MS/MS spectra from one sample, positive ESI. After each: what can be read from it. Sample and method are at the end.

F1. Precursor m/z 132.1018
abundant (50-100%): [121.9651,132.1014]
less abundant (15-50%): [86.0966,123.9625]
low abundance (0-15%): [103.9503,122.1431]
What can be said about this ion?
Ion formula C6H14NO2+; adduct and structure open. This scan alone may not settle the call. It comes off at 548 s.

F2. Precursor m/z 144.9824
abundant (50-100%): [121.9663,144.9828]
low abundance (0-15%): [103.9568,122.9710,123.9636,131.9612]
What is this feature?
Ion formula probably C5H2N2NaS+. This scan alone may not settle the call. Much of the strong signal is not assigned to this ion. It comes off at 550 s.

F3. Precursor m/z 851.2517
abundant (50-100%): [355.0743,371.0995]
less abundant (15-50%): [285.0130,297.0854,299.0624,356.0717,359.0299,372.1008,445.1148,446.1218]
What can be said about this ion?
Likely siloxane background ion. It comes off at 569 s.

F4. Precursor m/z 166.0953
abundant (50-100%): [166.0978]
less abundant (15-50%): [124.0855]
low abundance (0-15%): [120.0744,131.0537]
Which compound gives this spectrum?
Likely formula C8H11N3O ([M+H]+, ion C8H12N3O+). Likely class: Organonitrogen compounds. This scan alone may not settle the call. It comes off at 575 s.
Peaks: 166.0978 precursor; 124.0855 C6H10N3+ (C2H2O lost)
Candidates for C8H11N3O [M+H]+, with the chance of each: N-(4,6-dimethylpyrimidin-2-yl)acetamide, CC(=O)Nc1nc(C)cc(C)n1 17%; none of these 83%

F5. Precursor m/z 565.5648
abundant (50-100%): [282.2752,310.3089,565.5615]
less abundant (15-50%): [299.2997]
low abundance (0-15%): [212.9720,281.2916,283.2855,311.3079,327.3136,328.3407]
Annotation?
Likely N-[2-(hexadecanoylamino)ethyl]octadecanamide, CCCCCCCCCCCCCCCCCC(=O)NCCNC(=O)CCCCCCCCCCCCCCC or a close isomer (C36H72N2O2, [M+H]+). Likely class: Fatty Acyls. It comes off at 585 s.
Peaks: 565.5615 precursor; 311.3079 C19H39N2O+; 310.3089 C20H40NO+; 281.2916 C18H37N2+
Candidates for C36H72N2O2 [M+H]+, with the chance of each: N-[2-(hexadecanoylamino)ethyl]octadecanamide, CCCCCCCCCCCCCCCCCC(=O)NCCNC(=O)CCCCCCCCCCCCCCC 76%; none of these 24%

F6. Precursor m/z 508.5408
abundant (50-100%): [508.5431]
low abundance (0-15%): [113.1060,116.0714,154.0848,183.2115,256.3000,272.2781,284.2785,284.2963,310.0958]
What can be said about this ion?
Low-mass fragments fit 116.0714 C5H10NO2+, 113.1060 C6H13N2+. It comes off at 585 s.

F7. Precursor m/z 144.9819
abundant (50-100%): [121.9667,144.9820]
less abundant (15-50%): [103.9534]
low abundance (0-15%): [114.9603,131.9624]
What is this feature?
Likely inorganic or metal-containing ion. It comes off at 588 s.

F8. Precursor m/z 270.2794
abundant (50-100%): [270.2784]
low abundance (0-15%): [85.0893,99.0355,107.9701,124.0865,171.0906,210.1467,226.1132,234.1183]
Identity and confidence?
Ion formula probably C17H36NO+. This scan alone may not settle the call. It comes off at 594 s.

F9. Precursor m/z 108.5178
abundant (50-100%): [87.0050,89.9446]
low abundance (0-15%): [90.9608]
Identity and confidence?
Likely inorganic or metal-containing ion. This scan alone may not settle the call. It comes off at 599 s.

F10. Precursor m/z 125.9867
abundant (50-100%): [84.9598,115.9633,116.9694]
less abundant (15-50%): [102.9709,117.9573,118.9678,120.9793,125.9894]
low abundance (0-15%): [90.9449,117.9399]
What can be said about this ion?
Likely inorganic or metal-containing ion. It comes off at 600 s.

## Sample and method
Sample origin: Staphylococcus epidermidis
Mass spectrometer: maXis
Study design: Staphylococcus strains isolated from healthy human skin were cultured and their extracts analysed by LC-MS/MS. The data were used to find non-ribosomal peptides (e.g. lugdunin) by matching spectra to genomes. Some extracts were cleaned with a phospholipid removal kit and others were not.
Material: bacterial culture supernatant extract
Setting: healthy human skin isolate
Medium: Tryptic Soy Broth
Extract: methanol
Study: Staphylococcus healthy skin isolates
